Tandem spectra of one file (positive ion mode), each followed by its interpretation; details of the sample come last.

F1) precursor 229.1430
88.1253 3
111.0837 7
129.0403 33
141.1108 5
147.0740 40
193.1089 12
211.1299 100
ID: Tentative composition C12H21O4+. A better scan would help confirm this. Elutes at 435 s.

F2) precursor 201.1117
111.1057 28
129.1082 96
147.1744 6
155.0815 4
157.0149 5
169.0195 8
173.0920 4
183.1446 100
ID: Tentative composition C10H17O4+. A better scan would help confirm this. Much of the strong signal is not assigned to this ion. Elutes at 435 s.

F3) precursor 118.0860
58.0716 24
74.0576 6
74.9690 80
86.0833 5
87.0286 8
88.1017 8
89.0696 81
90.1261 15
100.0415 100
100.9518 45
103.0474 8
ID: Tentative composition C5H12NO2+. Much of the strong signal is not assigned to this ion. Elutes at 435 s.

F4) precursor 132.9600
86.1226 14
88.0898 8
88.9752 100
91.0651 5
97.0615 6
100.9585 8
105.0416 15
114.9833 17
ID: Likely inorganic or metal-containing ion. A better scan would help confirm this. Estimated probability 0.78. Elutes at 436 s.

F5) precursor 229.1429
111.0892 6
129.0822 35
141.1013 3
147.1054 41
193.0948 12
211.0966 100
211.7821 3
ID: Tentative composition C12H21O4+. A better scan would help confirm this. Much of the strong signal is not assigned to this ion. Elutes at 436 s.

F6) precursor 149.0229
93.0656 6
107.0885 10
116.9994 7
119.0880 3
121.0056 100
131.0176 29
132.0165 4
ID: Tentative composition C8H5O3+. A better scan would help confirm this. Much of the strong signal is not assigned to this ion. Elutes at 436 s.

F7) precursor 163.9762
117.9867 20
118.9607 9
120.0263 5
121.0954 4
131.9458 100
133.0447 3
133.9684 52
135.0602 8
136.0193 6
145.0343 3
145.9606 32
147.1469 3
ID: Likely inorganic or metal-containing ion. A better scan would help confirm this. Estimated probability 0.76. Elutes at 437 s.

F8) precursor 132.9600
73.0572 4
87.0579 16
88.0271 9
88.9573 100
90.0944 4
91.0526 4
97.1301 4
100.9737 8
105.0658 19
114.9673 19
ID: Likely inorganic or metal-containing ion. A better scan would help confirm this. Estimated probability 0.78. Elutes at 437 s.

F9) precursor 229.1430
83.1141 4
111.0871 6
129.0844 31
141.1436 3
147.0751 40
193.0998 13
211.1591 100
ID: Tentative composition C12H21O4+. A better scan would help confirm this. Much of the strong signal is not assigned to this ion. Elutes at 437 s.

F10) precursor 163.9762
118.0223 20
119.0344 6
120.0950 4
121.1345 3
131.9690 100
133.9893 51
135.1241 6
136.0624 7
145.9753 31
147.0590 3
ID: Likely inorganic or metal-containing ion. A better scan would help confirm this. Estimated probability 0.77. Elutes at 438 s.

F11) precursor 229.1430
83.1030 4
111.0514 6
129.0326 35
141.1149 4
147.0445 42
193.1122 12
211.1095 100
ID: Tentative composition C12H21O4+. A better scan would help confirm this. Much of the strong signal is not assigned to this ion. Elutes at 438 s.

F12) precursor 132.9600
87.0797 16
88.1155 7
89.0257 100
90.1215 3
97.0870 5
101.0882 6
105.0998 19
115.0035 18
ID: Likely inorganic or metal-containing ion. A better scan would help confirm this. Estimated probability 0.78. Elutes at 438 s.

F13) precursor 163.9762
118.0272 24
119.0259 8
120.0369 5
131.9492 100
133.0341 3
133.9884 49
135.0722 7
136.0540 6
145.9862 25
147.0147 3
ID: Likely inorganic or metal-containing ion. A better scan would help confirm this. Estimated probability 0.75. Elutes at 439 s.

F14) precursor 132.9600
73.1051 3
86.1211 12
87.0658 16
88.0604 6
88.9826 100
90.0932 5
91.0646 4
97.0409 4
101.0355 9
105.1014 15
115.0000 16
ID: Likely inorganic or metal-containing ion. A better scan would help confirm this. Estimated probability 0.78. Elutes at 439 s.

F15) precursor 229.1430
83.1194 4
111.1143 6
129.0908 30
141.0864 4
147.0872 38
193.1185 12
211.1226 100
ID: Tentative composition C12H21O4+. A better scan would help confirm this. Much of the strong signal is not assigned to this ion. Elutes at 439 s.

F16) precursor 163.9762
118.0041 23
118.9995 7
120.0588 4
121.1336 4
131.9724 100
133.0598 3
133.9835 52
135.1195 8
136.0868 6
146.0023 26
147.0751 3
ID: Likely inorganic or metal-containing ion. A better scan would help confirm this. Estimated probability 0.75. Elutes at 440 s.

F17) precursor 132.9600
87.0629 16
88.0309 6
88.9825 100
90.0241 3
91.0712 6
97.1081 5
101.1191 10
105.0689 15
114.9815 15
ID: Likely inorganic or metal-containing ion. A better scan would help confirm this. Estimated probability 0.78. Elutes at 440 s.

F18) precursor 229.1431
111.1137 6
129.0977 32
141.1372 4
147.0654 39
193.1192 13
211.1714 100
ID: Ion formula C12H21O4+; adduct and structure open. A better scan would help confirm this. Much of the strong signal is not assigned to this ion. Elutes at 440 s.

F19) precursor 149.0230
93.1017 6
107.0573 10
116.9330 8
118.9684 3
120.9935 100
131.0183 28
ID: Tentative composition C8H5O3+. A better scan would help confirm this. Estimated probability 0.63. Elutes at 441 s.

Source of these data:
Sample origin: Homo sapiens
Mass spectrometer: LTQ Orbitrap Velos (Thermo Scientific)
Sample: material: maternal plasma
Project: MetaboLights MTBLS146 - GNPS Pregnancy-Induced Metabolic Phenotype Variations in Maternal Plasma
